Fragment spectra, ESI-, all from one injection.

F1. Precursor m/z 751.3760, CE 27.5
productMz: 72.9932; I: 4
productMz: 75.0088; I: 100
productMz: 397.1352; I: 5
Formula candidates: C35H59O17- (score 0.89, explains 95%); C48H51N2O6- (score 0.10, explains 95%). Assuming C35H59O17-: peaks explained: 397.1352 C15H25O12-, 75.0088 C2H3O3-, 72.9932 C2HO3-.

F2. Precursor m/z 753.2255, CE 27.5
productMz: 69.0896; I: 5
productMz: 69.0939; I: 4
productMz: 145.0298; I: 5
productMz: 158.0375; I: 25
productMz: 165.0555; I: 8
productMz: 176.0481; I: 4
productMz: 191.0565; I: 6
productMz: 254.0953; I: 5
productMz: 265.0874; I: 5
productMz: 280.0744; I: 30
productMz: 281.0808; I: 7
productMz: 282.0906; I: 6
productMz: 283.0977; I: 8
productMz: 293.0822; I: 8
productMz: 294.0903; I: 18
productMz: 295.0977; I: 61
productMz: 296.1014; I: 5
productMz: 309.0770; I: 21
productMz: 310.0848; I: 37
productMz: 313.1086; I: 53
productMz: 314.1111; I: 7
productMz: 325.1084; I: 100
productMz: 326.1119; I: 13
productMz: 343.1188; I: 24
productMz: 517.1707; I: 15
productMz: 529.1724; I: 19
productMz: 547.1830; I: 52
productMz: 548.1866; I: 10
Likely formula C34H42O19 ([M-H]-, ion C34H41O19-). Class: 2-arylbenzofuran flavonoids. Confidence 0.82.
Annotated peaks: m/z 145.0298 C9H5O2-; m/z 158.0375 C10H6O2-•; m/z 165.0555 C9H9O3-; m/z 191.0565 C7H11O6-; m/z 265.0874 C17H13O3-; m/z 280.0744 C17H12O4-•; m/z 283.0977 C17H15O4-; m/z 293.0822 C18H13O4-; m/z 294.0903 C18H14O4-•; m/z 295.0977 C18H15O4-; m/z 309.0770 C18H13O5-; m/z 310.0848 C18H14O5-•; m/z 313.1086 C18H17O5-; m/z 325.1084 C19H17O5-; m/z 343.1188 C19H19O6-; m/z 529.1724 C27H29O11-; m/z 547.1830 C27H31O12-

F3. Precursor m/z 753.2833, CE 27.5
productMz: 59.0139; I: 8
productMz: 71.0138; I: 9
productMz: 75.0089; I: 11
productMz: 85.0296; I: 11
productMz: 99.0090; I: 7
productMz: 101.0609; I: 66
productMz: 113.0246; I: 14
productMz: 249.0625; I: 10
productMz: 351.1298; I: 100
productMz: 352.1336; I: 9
Tentative composition C32H49O20-. Confidence 0.61.
Annotated peaks: m/z 59.0139 C2H3O2-; m/z 71.0138 C3H3O2-; m/z 75.0089 C2H3O3-; m/z 85.0296 C4H5O2-; m/z 99.0090 C4H3O3-; m/z 101.0609 C5H9O2-; m/z 113.0246 C5H5O3-; m/z 249.0625 C9H13O8-; m/z 351.1298 C14H23O10-

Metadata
Organism listed for the study: Platycodon grandiflorus
Instrument: Q Exactive
Study: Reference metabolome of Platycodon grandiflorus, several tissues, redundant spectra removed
